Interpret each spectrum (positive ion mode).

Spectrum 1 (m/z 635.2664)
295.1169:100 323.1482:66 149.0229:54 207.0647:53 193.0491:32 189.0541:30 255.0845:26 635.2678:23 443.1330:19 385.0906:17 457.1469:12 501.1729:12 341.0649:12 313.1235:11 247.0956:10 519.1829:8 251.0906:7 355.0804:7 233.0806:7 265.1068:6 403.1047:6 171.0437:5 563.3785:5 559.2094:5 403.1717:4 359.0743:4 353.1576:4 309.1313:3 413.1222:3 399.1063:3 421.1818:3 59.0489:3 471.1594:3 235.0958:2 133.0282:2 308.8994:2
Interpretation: Ion formula probably C32H43O13+. Another ion of the same compound would help confirm this. Confidence 0.81. RT 14.9 min.

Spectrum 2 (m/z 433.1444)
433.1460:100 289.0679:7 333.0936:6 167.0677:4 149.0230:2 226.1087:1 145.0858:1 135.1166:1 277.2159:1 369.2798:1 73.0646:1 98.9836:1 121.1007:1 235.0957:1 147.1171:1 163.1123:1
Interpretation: Peaks explained: 333.0936 C15H18NaO7+, 289.0679 C13H14NaO6+, 167.0677 C7H12NaO3+, 149.0230 C8H5O3+. Ion formula probably C20H26NaO9+. Confidence 0.51. RT 15.0 min.

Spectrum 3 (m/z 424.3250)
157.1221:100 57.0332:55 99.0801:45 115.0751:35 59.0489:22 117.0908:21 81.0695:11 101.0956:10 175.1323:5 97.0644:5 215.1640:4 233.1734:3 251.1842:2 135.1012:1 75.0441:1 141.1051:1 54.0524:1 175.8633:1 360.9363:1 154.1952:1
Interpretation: Main product ions: 157.1221 C9H17O2+, 57.0332 C3H5O+. Tentatively C=CCOCC(C)OCC(C)OCC(C)OCC(C)OCC(C)OCC(C)O (C21H42O7, [M+NH4]+). Confidence 0.62. RT 15.0 min.
Candidates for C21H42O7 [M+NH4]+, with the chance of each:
62% C=CCOCC(C)OCC(C)OCC(C)OCC(C)OCC(C)OCC(C)O
3% C=CCOC(C)COC(C)COC(C)COC(C)COC(C)COC(C)CO (in silico)
35% none of these

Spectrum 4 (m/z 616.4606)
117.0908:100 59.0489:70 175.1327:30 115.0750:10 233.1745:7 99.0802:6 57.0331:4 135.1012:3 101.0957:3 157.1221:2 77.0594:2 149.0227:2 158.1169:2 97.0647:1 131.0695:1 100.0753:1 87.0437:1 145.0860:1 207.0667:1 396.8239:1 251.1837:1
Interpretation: Main product ions: 117.0908 C6H13O2+, 59.0489 C3H7O+. Likely PPG (10), CC(O)COC(C)COC(C)COC(C)COC(C)COC(C)COC(C)COC(C)COC(C)COC(C)CO (C30H62O11, [M+NH4]+). Confidence 0.80. RT 15.0 min.
Candidates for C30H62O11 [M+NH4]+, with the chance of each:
80% PPG (10), CC(O)COC(C)COC(C)COC(C)COC(C)COC(C)COC(C)COC(C)COC(C)COC(C)CO
6% CC(O)COC(C)COC(C)COC(C)COC(C)COCC(C)OCC(C)OCC(C)OCC(C)OCC(C)O
14% none of these

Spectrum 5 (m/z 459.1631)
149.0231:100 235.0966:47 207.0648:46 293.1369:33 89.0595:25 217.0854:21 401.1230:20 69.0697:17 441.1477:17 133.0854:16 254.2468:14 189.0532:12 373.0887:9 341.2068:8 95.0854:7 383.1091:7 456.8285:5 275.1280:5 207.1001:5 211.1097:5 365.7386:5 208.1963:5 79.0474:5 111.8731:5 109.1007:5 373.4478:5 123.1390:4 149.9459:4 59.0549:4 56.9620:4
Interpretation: Assigned ions: 293.1369 C16H21O5+, 235.0966 C13H15O4+, 207.0648 C11H11O4+, 149.0231 C8H5O3+. Ion C24H27O9+, likely [M+H]+ of C24H26O9; structure open. Confidence 0.85. RT 15.1 min.

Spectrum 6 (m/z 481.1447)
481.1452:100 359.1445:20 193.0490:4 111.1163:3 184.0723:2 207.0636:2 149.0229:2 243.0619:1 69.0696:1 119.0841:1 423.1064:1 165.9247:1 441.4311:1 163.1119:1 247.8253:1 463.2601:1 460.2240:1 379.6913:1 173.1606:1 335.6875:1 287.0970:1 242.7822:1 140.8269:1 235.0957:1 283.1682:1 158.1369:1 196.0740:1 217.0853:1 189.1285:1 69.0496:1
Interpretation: Ion formula probably C24H26NaO9+. Another ion of the same compound would help confirm this. RT 15.1 min.

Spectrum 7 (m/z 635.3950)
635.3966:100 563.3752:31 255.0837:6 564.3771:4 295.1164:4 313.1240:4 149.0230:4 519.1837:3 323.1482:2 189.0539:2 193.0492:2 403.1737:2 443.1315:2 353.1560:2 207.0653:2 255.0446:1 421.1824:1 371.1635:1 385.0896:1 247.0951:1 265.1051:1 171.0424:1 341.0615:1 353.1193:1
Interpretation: Ion C30H60NaO12+, likely [M+Na]+ of C30H60O12; structure open. Another ion of the same compound would help confirm this. Confidence 0.89. RT 15.1 min.

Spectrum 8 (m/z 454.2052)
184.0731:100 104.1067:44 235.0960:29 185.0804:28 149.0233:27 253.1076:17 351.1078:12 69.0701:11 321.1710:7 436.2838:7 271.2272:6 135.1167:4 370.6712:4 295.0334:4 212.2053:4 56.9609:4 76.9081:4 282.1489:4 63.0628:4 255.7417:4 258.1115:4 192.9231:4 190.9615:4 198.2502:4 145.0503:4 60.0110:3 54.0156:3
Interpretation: Fragments with one fitting formula: 104.1067 C5H14NO+, 69.0701 C5H9+. Often a marker: 104.1067 (choline); isomers are possible. RT 15.2 min.

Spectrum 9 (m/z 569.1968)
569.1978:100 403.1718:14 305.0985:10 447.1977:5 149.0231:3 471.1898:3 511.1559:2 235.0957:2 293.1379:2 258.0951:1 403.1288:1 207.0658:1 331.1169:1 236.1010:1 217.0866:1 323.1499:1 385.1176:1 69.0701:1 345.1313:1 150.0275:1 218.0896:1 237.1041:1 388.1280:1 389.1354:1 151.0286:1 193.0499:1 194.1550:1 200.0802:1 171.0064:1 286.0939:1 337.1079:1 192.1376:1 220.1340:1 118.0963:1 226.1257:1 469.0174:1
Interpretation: Assigned ions: 511.1559 C25H28NaO10+, 403.1718 C20H28NaO7+, 305.0985 C14H18NaO6+, 293.1379 C16H21O5+, 235.0957 C13H15O4+, 149.0231 C8H5O3+. Ion formula probably C28H34NaO11+. Confidence 0.65. RT 15.2 min.

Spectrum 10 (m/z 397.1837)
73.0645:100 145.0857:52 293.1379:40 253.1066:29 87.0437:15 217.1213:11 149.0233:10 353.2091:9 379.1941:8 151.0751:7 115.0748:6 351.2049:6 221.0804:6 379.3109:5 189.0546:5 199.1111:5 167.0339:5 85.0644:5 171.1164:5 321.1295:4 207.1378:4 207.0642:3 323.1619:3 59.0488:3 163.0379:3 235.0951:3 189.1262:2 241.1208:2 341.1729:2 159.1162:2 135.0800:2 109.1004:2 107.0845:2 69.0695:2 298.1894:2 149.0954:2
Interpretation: Peaks explained: 293.1379 C16H21O5+, 145.0857 C7H13O3+, 73.0645 C4H9O+. Ion C20H29O8+, likely [M+H]+ of C20H28O8; structure open. Confidence 0.74. RT 15.3 min.

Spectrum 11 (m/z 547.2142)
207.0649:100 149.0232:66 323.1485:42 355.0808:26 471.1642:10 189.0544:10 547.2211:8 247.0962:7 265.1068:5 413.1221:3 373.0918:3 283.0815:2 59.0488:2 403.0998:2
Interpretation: Fragment formulas: 355.0808 C19H15O7+, 323.1485 C17H23O6+, 207.0649 C11H11O4+, 149.0232 C8H5O3+. Ion formula probably C28H35O11+. Confidence 0.58. RT 15.3 min.

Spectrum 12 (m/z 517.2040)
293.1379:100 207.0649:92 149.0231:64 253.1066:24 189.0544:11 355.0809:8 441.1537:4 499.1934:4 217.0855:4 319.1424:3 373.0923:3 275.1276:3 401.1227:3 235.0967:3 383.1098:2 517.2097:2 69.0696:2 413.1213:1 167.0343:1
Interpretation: Assigned ions: 293.1379 C16H21O5+, 207.0649 C11H11O4+. Ion C27H33O10+, likely [M+H]+ of C27H32O10; structure open. Confidence 0.85. RT 15.3 min.

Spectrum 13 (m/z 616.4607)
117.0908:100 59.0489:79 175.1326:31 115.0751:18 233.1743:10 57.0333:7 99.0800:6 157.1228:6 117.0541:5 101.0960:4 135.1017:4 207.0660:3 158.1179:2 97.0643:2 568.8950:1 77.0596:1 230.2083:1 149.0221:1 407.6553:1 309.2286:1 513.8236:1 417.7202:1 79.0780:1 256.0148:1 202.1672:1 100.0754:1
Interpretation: Assigned ions: 175.1326 C9H19O3+, 117.0908 C6H13O2+, 59.0489 C3H7O+. Likely PPG (10), CC(O)COC(C)COC(C)COC(C)COC(C)COC(C)COC(C)COC(C)COC(C)COC(C)CO (C30H62O11, [M+NH4]+). Class: Organooxygen compounds. Confidence 0.80. RT 15.4 min.
Candidates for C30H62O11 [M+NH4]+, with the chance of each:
80% PPG (10), CC(O)COC(C)COC(C)COC(C)COC(C)COC(C)COC(C)COC(C)COC(C)COC(C)CO
6% CC(O)COC(C)COC(C)COC(C)COC(C)COCC(C)OCC(C)OCC(C)OCC(C)OCC(C)O
14% none of these

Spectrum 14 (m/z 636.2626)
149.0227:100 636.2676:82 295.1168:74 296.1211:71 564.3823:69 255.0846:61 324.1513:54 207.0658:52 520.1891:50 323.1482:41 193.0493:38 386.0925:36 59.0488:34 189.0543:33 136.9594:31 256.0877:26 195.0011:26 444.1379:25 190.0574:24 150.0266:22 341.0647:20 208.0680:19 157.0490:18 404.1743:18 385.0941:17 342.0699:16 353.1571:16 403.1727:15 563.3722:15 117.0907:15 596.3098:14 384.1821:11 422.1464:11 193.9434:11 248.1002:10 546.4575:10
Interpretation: Ion formula probably C31H42NO13+. Another ion of the same compound would help confirm this. RT 15.5 min.

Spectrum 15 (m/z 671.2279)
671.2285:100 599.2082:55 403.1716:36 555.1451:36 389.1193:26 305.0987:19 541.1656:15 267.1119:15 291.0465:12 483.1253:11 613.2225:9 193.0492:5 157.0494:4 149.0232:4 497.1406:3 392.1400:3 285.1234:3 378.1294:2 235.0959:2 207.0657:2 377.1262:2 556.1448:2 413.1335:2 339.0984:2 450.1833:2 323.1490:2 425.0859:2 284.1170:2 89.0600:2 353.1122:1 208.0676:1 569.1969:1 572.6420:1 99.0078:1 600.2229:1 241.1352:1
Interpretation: Fragment formulas: 599.2082 C29H36NaO12+, 555.1451 C26H28NaO12+, 403.1716 C20H28NaO7+, 389.1193 C18H22NaO8+. Ion C32H40NaO14+, likely [M+Na]+ of C32H40O14; structure open. Confidence 0.81. RT 15.5 min.

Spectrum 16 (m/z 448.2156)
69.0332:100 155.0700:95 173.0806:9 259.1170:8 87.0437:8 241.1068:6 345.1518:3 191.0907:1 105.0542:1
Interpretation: Tentatively CC1CC(=O)OC(C)CC(=O)OC(C)CC(=O)OC(C)CC(=O)OC(C)CC(=O)O1 (C20H30O10, [M+NH4]+). Confidence 0.51. RT 15.6 min.
Candidates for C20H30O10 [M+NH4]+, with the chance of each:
51% CC1CC(=O)OC(C)CC(=O)OC(C)CC(=O)OC(C)CC(=O)OC(C)CC(=O)O1
49% none of these

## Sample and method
Source given for the study: environmental samples
Instrument: LTQ Orbitrap Elite
Run details: material: bulk seawater dissolved organic matter; extract: solid phase extraction, PPL 200 mg
Data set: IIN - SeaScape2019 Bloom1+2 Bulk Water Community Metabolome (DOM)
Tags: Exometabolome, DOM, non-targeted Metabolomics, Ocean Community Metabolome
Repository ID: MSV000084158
